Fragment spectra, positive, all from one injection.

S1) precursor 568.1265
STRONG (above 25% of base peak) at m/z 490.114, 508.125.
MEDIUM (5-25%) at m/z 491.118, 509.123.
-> Tentative formulas, best first: C31H22NO10+ 0.12. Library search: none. Elutes at 7.6 min.

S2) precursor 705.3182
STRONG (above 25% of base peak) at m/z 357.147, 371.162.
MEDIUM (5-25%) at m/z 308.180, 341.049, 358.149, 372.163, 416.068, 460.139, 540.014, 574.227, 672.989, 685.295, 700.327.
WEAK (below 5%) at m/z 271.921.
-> Tentative formulas, best first: C30H49N4O15+ 0.12. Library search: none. Elutes at 8.6 min.

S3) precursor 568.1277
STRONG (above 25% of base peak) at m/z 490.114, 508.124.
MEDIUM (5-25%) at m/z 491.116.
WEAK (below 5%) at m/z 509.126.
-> Tentative formulas, best first: C17H31NO18P+ 0.15. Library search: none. Elutes at 6.8 min.

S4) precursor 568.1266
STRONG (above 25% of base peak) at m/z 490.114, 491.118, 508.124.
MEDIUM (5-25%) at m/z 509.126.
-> Tentative formulas, best first: C17H31NO18P+ 0.09. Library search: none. Elutes at 8.3 min.

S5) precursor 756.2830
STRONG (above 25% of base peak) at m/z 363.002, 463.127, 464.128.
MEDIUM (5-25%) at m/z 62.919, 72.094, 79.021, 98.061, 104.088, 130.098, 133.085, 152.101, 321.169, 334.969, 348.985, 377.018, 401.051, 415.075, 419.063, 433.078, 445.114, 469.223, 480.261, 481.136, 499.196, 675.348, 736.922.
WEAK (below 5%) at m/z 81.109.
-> Low-mass fragments fit 98.061 C5H8NO+. Tentative formulas, best first: C42H46NO10S+ 0.12. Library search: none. Elutes at 7.0 min.

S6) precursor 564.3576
STRONG (above 25% of base peak) at m/z 547.331 [C24H51O13+ loss of NH3].
MEDIUM (5-25%) at m/z 421.097, 548.337.
WEAK (below 5%) at m/z 157.859, 214.781, 298.844, 355.263, 407.885, 483.162, 486.099, 518.880.
-> Likely dodecaethylene glycol, OCCOCCOCCOCCOCCOCCOCCOCCOCCOCCOCCOCCO (C24H50O13, [M+NH4]+). Class: Organooxygen compounds. A better scan would help confirm this. (p = 0.87). Elutes at 3.5 min.
Candidates for C24H50O13 [M+NH4]+, with the chance of each: dodecaethylene glycol, OCCOCCOCCOCCOCCOCCOCCOCCOCCOCCOCCOCCO 87%; something else 13%

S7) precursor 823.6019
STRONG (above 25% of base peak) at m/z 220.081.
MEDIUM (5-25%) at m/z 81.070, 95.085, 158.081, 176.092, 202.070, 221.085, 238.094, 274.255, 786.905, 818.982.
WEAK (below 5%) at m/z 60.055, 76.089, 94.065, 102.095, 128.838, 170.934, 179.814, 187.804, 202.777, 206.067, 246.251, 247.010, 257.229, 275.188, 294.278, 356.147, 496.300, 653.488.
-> Low-mass fragments fit 158.081 C7H12NO3+, 95.085 C7H11+, 81.070 C6H9+. No confident formula. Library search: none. Elutes at 8.7 min.

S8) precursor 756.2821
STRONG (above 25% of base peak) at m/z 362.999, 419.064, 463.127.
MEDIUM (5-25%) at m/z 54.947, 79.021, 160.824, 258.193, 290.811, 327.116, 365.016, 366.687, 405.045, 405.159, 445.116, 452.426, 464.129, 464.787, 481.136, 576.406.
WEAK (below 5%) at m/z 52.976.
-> Tentative formulas, best first: C42H46NO10S+ 0.30. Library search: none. Elutes at 6.5 min.

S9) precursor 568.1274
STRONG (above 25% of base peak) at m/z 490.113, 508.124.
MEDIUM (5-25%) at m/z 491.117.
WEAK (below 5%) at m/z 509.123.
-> Tentative formulas, best first: C17H31NO18P+ 0.08. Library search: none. Elutes at 6.3 min.

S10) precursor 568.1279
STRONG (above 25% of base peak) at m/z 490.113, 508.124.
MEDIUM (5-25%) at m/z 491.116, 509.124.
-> Tentative formulas, best first: C22H27NNaO15+ 0.29. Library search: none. Elutes at 7.2 min.

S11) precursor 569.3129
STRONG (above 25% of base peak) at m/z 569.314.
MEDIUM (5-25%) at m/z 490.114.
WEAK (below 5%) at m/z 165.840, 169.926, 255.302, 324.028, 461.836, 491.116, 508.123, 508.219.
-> The ion is C24H50NaO13+. Another ion of the same compound would help confirm this. Elutes at 3.6 min.

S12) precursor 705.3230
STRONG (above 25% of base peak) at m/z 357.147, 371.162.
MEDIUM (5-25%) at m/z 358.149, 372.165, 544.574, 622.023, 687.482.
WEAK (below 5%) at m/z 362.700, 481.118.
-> Tentative formulas, best first: C35H49N2O13+ 0.13. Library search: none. Elutes at 8.7 min.

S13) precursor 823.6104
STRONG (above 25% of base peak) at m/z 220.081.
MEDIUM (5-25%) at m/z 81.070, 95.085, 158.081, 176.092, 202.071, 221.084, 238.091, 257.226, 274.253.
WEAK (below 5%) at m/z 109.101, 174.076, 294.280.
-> Low-mass fragments fit 158.081 C7H12NO3+, 95.085 C7H11+, 81.070 C6H9+. No confident formula. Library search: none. Elutes at 8.8 min.

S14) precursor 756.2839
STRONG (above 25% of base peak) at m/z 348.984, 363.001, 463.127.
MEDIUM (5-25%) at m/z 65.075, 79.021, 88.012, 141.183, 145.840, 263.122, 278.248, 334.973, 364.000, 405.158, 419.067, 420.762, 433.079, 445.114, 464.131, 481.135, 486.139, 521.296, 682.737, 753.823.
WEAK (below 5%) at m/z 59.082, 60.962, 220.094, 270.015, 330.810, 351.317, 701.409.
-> Tentative formulas, best first: C42H46NO10S+ 0.40. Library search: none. Elutes at 7.1 min.

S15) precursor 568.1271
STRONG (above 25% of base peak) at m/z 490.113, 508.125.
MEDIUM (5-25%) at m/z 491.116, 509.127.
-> Tentative formulas, best first: C17H31NO18P+ 0.13. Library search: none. Elutes at 5.5 min.

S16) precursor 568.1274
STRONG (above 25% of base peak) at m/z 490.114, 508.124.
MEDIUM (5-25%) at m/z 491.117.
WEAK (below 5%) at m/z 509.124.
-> Tentative formulas, best first: C22H27NNaO15+ 0.34; C17H31NO18P+ 0.10. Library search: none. Elutes at 6.5 min.

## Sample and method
Acquired on: LTQ Orbitrap Elite
This injection: material: palytoxin standard; run type: standard
Data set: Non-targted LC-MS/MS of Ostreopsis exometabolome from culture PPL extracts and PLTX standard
Keywords: Ostreopsis, DOM, exometabolome
